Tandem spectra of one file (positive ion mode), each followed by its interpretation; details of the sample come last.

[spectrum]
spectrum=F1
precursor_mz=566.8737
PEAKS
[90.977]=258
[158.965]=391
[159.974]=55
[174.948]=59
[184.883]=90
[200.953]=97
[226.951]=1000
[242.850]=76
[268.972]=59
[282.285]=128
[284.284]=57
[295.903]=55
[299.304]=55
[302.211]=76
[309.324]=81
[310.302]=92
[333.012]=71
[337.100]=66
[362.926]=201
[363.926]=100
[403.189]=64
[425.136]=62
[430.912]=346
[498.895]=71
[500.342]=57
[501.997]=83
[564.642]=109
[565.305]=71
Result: Likely inorganic or metal-containing ion. This scan alone may not settle the call. Estimated probability 0.65. Observed at 10.1 min.

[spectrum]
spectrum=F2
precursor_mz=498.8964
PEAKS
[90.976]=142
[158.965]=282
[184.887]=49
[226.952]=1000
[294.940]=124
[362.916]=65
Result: Likely inorganic or metal-containing ion. Estimated probability 0.80. Observed at 10.1 min.

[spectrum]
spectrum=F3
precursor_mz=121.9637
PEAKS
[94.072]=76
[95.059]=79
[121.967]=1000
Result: Likely inorganic or metal-containing ion. This scan alone may not settle the call. Estimated probability 0.56. Observed at 10.2 min.

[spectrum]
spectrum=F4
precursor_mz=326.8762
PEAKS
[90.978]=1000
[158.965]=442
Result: Reads as salt cluster ion (C2H6O6Cl2Na4K+). Estimated probability 0.97. Observed at 10.2 min.

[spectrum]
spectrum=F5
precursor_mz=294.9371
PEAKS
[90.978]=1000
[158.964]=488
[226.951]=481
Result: Likely inorganic or metal-containing ion. Estimated probability 0.80. Observed at 10.2 min.

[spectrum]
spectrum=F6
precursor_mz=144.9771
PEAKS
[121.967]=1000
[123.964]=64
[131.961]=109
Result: Likely inorganic or metal-containing ion. Estimated probability 0.80. Observed at 10.2 min.

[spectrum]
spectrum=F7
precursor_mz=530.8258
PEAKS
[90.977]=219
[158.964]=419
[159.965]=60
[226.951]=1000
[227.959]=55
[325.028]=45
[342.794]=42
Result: Likely inorganic or metal-containing ion. Estimated probability 0.80. Observed at 10.2 min.

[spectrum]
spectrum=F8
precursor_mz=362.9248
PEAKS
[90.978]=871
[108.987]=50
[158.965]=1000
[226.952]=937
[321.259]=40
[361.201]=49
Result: Likely inorganic or metal-containing ion. Estimated probability 0.80. Observed at 10.3 min.

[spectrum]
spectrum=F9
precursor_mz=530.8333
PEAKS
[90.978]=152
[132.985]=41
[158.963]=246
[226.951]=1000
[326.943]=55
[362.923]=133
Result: Likely inorganic or metal-containing ion. Estimated probability 0.80. Observed at 10.3 min.

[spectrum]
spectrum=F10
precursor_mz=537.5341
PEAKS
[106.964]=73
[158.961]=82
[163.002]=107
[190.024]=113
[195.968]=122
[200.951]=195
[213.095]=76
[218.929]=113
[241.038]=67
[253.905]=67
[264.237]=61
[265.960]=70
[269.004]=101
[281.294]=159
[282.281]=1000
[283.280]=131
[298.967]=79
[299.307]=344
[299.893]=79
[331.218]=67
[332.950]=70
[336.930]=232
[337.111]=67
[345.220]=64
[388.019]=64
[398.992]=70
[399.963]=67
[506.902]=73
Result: C34H69N2O2+; most likely C34H68N2O2 as [M+H]+. No structure assigned. Estimated probability 0.75. Observed at 10.3 min.
Possible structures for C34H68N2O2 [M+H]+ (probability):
- N-[2-(hexadecanoylamino)ethyl]hexadecanamide, CCCCCCCCCCCCCCCC(=O)NCCNC(=O)CCCCCCCCCCCCCCC: 0.38
- 2-hexyl-N-[2-(2-hexyldecanoylamino)ethyl]decanamide, CCCCCCCCC(CCCCCC)C(=O)NCCNC(=O)C(CCCCCC)CCCCCCCC: 0.04
- something else: 0.58
Assigned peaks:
- 281.294 C18H37N2+
- 282.281 C18H36NO+
- 299.307 C18H39N2O+

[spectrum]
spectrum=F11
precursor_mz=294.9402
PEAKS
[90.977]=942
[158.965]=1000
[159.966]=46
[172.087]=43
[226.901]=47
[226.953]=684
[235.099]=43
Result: Reads as salt cluster ion (C4O4F6Na3+). Estimated probability 0.97. Observed at 10.4 min.

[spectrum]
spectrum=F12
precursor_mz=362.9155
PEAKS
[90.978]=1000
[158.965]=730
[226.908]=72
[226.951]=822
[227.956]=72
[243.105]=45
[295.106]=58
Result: Likely inorganic or metal-containing ion. Estimated probability 0.80. Observed at 10.4 min.

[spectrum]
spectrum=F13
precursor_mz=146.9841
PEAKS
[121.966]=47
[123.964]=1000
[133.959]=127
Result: Likely inorganic or metal-containing ion. Estimated probability 0.80. Observed at 10.5 min.

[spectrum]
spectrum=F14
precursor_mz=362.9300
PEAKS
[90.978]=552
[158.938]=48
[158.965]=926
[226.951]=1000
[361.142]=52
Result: Likely inorganic or metal-containing ion. Estimated probability 0.80. Observed at 10.5 min.

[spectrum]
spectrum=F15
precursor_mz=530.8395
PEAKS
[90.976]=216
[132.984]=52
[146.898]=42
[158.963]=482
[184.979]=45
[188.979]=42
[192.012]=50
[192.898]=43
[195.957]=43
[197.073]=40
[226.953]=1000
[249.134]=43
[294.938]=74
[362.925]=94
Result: Likely inorganic or metal-containing ion. Estimated probability 0.80. Observed at 10.5 min.

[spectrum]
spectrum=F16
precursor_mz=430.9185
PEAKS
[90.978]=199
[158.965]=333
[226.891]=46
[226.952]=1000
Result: Likely inorganic or metal-containing ion. Estimated probability 0.80. Observed at 10.5 min.

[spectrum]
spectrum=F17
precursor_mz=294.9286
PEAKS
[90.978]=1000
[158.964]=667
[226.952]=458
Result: Likely inorganic or metal-containing ion. Estimated probability 0.80. Observed at 10.5 min.

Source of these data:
Acquired on: impact
Sample: method: C18 reverse phase, ESI positive, Maxis Impact HD; run type: standard
Project: Malawi Legume Study
Repository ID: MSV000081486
